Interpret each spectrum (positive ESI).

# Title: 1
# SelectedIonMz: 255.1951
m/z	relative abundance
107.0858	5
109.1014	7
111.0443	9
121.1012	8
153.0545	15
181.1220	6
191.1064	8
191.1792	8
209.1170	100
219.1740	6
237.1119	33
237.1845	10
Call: C15H27O3+; most likely C15H26O3 as [M+H]+. No structure assigned. Some main peaks are unassigned, so the spectrum may be mixed. Eluted at 548 s.

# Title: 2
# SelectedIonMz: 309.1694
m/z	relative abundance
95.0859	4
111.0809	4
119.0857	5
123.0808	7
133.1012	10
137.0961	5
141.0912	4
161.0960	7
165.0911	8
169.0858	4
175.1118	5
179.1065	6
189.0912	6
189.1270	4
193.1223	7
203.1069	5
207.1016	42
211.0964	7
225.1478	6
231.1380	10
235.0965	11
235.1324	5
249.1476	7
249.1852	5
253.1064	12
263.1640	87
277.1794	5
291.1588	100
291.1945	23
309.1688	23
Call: C17H25O5+; most likely C17H24O5 as [M+H]+. No structure assigned. (p = 0.89). Eluted at 564 s.
Peak formulas, by exact mass: 95.0859: C7H11+ | 111.0809: C7H11O+ | 119.0857: C9H11+ | 133.1012: C10H13+ | 141.0912: C8H13O2+ | 161.0960: C11H13O+ | 165.0911: C10H13O2+ | 169.0858: C9H13O3+ | 175.1118: C12H15O+ | 179.1065: C11H15O2+ | 189.0912: C12H13O2+ | 189.1270: C13H17O+ | 193.1223: C12H17O2+ | 203.1069: C13H15O2+ | 207.1016: C12H15O3+ | 211.0964: C11H15O4+ (C6H10O lost) | 231.1380: C15H19O2+ (C2H6O3 lost) | 235.0965: C13H15O4+ (C4H10O lost) | 263.1640: C16H23O3+ (CH2O2 lost) | 309.1688: precursor

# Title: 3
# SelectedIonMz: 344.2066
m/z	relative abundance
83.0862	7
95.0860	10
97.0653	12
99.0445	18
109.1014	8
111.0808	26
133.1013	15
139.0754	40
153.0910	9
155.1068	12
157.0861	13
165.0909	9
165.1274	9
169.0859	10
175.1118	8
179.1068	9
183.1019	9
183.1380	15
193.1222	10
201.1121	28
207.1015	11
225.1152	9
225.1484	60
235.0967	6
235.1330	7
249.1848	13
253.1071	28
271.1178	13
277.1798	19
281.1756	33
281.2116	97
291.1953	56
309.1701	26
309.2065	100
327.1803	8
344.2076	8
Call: C17H30NO6+; most likely C17H26O6 as [M+NH4]+. No structure assigned. (p = 0.84). Eluted at 566 s.
Peak formulas, by exact mass: 83.0862: C6H11+ | 95.0860: C7H11+ | 97.0653: C6H9O+ | 99.0445: C5H7O2+ | 109.1014: C8H13+ | 111.0808: C7H11O+ | 133.1013: C10H13+ | 139.0754: C8H11O2+ | 153.0910: C9H13O2+ | 155.1068: C9H15O2+ | 157.0861: C8H13O3+ | 165.0909: C10H13O2+ | 165.1274: C11H17O+ | 169.0859: C9H13O3+ | 175.1118: C12H15O+ | 179.1068: C11H15O2+ | 183.1019: C10H15O3+ | 183.1380: C11H19O2+ | 193.1222: C12H17O2+ | 201.1121: C10H17O4+ | 225.1484: C13H21O3+ | 235.1330: C14H19O3+ | 249.1848: C16H25O2+ (CH5NO4 lost) | 271.1178: C13H19O6+ (C4H11N lost) | 281.1756: C16H25O4+ (CH5NO2 lost) | 309.1701: C17H25O5+ (H2O + NH3 lost) | 327.1803: C17H27O6+ (NH3 lost) | 344.2076: precursor

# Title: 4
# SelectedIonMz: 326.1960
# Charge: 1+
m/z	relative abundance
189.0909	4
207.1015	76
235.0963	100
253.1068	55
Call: C17H28NO5+; most likely C17H24O5 as [M+NH4]+. No structure assigned. Eluted at 567 s.

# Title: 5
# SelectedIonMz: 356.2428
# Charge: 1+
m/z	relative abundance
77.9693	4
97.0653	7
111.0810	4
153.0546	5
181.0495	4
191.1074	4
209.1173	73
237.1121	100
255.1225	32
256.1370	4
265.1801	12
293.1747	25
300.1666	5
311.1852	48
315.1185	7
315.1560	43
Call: C19H34NO5+; most likely C19H30O5 as [M+NH4]+. No structure assigned. (p = 0.83). Eluted at 560 s.
Peak formulas, by exact mass: 97.0653: C6H9O+ | 111.0810: C7H11O+ | 153.0546: C8H9O3+ | 181.0495: C9H9O4+ | 191.1074: C12H15O2+ | 209.1173: C12H17O3+ | 255.1225: C13H19O5+ | 265.1801: C16H25O3+ (C3H9NO2 lost) | 293.1747: C17H25O4+ (C2H9NO lost) | 311.1852: C17H27O5+ (C2H7N lost)

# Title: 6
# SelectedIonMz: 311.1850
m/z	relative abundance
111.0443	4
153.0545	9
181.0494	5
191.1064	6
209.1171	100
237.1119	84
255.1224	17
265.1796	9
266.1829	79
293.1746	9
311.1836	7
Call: C17H27O5+; most likely C17H26O5 as [M+H]+. No structure assigned. Eluted at 564 s.

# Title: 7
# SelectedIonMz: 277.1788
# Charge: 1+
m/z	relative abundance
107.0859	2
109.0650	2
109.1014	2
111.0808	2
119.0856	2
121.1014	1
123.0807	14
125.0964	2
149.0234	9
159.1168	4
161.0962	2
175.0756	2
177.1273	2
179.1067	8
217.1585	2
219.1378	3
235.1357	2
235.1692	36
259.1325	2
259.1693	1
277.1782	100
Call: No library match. Ranked ion formulas (unconfirmed): C17H25O3+ (score 0.82, explains 85%). Assuming C17H25O3+: peaks explained: 259.1693 C17H23O2+, 235.1692 C15H23O2+, 219.1378 C14H19O2+, 217.1585 C15H21O+, 179.1067 C11H15O2+, 177.1273 C12H17O+, 175.0756 C11H11O2+, 161.0962 C11H13O+, 159.1168 C12H15+, 149.0234 C8H5O3+, 125.0964 C8H13O+, 119.0856 C9H11+, 111.0808 C7H11O+, 109.1014 C8H13+, 109.0650 C7H9O+, 107.0859 C8H11+. Precursor loses C2H2O to 235.1692. Eluted at 551 s.

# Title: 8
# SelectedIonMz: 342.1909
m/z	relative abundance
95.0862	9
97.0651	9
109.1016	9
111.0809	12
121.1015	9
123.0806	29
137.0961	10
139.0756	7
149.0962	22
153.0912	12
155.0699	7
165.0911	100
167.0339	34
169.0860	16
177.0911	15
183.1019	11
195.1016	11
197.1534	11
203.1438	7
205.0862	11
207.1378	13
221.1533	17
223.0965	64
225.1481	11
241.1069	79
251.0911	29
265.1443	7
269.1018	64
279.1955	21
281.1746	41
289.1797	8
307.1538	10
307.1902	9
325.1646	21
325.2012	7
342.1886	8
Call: C17H28NO6+; most likely C17H24O6 as [M+NH4]+. No structure assigned. (p = 0.90). Eluted at 565 s.
Peak formulas, by exact mass: 95.0862: C7H11+ | 97.0651: C6H9O+ | 109.1016: C8H13+ | 111.0809: C7H11O+ | 139.0756: C8H11O2+ | 149.0962: C10H13O+ | 153.0912: C9H13O2+ | 155.0699: C8H11O3+ | 165.0911: C10H13O2+ | 167.0339: C8H7O4+ | 169.0860: C9H13O3+ | 177.0911: C11H13O2+ | 183.1019: C10H15O3+ | 195.1016: C11H15O3+ | 197.1534: C12H21O2+ | 203.1438: C14H19O+ | 207.1378: C13H19O2+ | 223.0965: C12H15O4+ | 241.1069: C12H17O5+ | 265.1443: C15H21O4+ (C2H7NO2 lost) | 269.1018: C13H17O6+ (C4H11N lost) | 325.1646: C17H25O6+ (NH3 lost) | 342.1886: precursor

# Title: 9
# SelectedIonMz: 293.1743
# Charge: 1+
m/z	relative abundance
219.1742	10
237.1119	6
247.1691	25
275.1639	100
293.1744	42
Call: C17H25O4+; most likely C17H24O4 as [M+H]+. No structure assigned. Eluted at 554 s.

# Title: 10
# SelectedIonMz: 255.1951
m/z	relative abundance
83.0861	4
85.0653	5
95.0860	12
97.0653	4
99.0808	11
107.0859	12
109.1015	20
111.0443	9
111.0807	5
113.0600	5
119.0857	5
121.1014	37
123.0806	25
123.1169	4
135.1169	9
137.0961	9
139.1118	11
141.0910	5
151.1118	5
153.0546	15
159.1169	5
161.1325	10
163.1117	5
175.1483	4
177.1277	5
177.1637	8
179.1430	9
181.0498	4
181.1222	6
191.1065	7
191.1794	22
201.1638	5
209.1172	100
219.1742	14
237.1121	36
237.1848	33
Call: Composition C15H27O3+; not identified further. (p = 1.00). Eluted at 554 s.
Peak formulas, by exact mass: 83.0861: C6H11+ | 85.0653: C5H9O+ | 95.0860: C7H11+ | 97.0653: C6H9O+ | 99.0808: C6H11O+ | 107.0859: C8H11+ | 109.1015: C8H13+ | 111.0443: C6H7O2+ | 111.0807: C7H11O+ | 113.0600: C6H9O2+ | 119.0857: C9H11+ | 123.1169: C9H15+ | 135.1169: C10H15+ | 139.1118: C9H15O+ | 141.0910: C8H13O2+ | 151.1118: C10H15O+ | 159.1169: C12H15+ (C3H12O3 lost) | 161.1325: C12H17+ (C3H10O3 lost) | 175.1483: C13H19+ (C2H8O3 lost) | 177.1277: C12H17O+ (C3H10O2 lost) | 177.1637: C13H21+ (C2H6O3 lost) | 179.1430: C12H19O+ (C3H8O2 lost) | 181.1222: C11H17O2+ (C4H10O lost) | 191.1794: C14H23+ (CH2O2 + H2O lost) | 201.1638: C15H21+ (3 H2O lost) | 219.1742: C15H23O+ (2 H2O lost) | 237.1848: C15H25O2+ (H2O lost)

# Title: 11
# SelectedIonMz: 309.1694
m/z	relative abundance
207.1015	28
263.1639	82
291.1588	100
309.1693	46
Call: C17H25O5+; most likely C17H24O5 as [M+H]+. No structure assigned. Eluted at 552 s.

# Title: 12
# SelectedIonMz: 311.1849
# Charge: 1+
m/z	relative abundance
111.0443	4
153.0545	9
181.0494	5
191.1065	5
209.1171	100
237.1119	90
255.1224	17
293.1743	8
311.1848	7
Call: Ion formula probably C17H27O5+. Eluted at 552 s.

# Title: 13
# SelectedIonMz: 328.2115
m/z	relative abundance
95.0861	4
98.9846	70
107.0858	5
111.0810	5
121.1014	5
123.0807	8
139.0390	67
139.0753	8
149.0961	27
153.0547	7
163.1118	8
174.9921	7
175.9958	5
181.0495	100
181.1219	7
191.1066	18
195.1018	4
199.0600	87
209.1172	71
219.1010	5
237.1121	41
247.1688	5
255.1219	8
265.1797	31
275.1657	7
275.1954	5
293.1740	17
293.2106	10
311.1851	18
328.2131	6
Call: C17H30NO5+; most likely C17H26O5 as [M+NH4]+. No structure assigned. (p = 0.83). Eluted at 556 s.
Peak formulas, by exact mass: 95.0861: C7H11+ | 107.0858: C8H11+ | 111.0810: C7H11O+ | 139.0390: C7H7O3+ | 139.0753: C8H11O2+ | 149.0961: C10H13O+ | 153.0547: C8H9O3+ | 163.1118: C11H15O+ | 195.1018: C11H15O3+ | 199.0600: C9H11O5+ | 209.1172: C12H17O3+ | 265.1797: C16H25O3+ (CH5NO2 lost) | 275.1657: C17H23O3+ (2 H2O + NH3 lost) | 328.2131: precursor

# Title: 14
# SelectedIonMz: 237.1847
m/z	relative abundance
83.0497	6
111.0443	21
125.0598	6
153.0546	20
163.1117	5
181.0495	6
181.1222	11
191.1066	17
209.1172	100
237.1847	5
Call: C15H25O2+; most likely C15H24O2 as [M+H]+. No structure assigned. Some main peaks are unassigned, so the spectrum may be mixed. Eluted at 548 s.

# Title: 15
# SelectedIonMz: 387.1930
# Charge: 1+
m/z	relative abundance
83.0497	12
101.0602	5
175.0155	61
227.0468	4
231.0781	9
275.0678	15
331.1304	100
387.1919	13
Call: Ion formula probably C21H27N2O5+. (p = 0.75). Eluted at 570 s.
Peak formulas, by exact mass: 83.0497: C5H7O+ | 101.0602: C5H9O2+ | 227.0468: C12H7N2O3+ | 231.0781: C12H11N2O3+ | 275.0678: C13H11N2O5+ | 331.1304: C17H19N2O5+ (C4H8 lost) | 387.1919: precursor

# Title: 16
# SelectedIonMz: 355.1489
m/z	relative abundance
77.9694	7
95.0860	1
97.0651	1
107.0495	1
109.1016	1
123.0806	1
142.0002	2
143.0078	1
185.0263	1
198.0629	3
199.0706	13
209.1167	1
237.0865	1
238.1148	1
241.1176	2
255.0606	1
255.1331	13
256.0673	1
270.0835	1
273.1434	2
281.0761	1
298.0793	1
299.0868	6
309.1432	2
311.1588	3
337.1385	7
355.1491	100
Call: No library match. No confident formula. Precursor loses H2O to 337.1385, C4H8 to 299.0868. Low-mass fragments fit 107.0495 C7H7O+, 97.0651 C6H9O+, 95.0860 C7H11+. Eluted at 547 s.

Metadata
Acquired on: Q Exactive
This injection: method: positive mode; run type: blank
Title: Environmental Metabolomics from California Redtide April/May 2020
